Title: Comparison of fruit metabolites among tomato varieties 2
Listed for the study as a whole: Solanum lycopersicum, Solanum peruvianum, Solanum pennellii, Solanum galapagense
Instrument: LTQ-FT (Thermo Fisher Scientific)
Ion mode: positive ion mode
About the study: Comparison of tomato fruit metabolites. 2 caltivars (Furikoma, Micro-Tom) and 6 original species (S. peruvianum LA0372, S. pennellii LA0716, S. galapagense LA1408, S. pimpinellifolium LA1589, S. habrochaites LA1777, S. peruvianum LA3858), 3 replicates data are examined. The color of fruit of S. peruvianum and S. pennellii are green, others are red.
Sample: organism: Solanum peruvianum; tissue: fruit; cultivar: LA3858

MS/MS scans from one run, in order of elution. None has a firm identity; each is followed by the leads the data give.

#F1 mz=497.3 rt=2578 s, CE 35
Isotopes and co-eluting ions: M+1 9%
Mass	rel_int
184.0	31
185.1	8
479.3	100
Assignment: Tentative composition C24H51NO7P+. The selected precursor is its M+1 isotope peak.

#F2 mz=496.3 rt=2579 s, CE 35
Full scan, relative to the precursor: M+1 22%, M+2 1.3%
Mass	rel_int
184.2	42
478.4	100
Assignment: Tentative composition C24H51NO7P+. This scan alone may not settle the call.

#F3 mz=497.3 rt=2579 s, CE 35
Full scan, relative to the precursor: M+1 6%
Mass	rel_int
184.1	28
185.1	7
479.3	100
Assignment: Tentative composition C24H51NO7P+. Class: Glycerophospholipids. The selected precursor is its M+1 isotope peak.

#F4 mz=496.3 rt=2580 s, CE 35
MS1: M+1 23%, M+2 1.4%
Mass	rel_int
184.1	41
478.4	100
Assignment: Tentative composition C24H51NO7P+.

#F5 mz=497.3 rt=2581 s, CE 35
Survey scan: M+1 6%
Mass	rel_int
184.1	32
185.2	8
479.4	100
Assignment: Tentative composition C24H51NO7P+. The selected precursor is its M+1 isotope peak.

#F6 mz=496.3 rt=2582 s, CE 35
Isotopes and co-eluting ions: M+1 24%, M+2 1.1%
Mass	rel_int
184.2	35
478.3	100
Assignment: Tentative composition C24H51NO7P+. This scan alone may not settle the call.

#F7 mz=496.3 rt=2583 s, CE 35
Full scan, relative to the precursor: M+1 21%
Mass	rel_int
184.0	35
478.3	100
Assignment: Tentative composition C24H51NO7P+. This scan alone may not settle the call.

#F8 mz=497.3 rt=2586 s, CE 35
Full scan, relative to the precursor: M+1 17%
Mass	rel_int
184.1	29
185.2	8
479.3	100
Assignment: Tentative composition C24H51NO7P+. The selected precursor is its M+1 isotope peak.

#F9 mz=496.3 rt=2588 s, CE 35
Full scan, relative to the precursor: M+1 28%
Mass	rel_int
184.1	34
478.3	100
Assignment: Tentative composition C24H51NO7P+. Class: Glycerophospholipids. This scan alone may not settle the call.

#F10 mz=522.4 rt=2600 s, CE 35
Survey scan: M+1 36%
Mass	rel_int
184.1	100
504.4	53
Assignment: Tentative composition C26H53NO7P+. This scan alone may not settle the call.

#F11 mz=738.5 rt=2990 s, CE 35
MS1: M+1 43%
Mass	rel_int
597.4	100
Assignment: Tentative composition C41H73NO8P+. This scan alone may not settle the call.

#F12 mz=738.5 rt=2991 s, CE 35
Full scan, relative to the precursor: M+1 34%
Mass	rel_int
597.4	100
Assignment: Tentative composition C41H73NO8P+. This scan alone may not settle the call.

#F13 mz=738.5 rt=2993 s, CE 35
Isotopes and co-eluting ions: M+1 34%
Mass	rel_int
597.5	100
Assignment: Tentative composition C41H73NO8P+. This scan alone may not settle the call.

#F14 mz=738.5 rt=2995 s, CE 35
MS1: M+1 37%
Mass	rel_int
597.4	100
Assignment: Tentative composition C41H73NO8P+. This scan alone may not settle the call.

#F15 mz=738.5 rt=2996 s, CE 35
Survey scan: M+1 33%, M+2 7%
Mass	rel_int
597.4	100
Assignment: Tentative composition C41H73NO8P+. This scan alone may not settle the call.
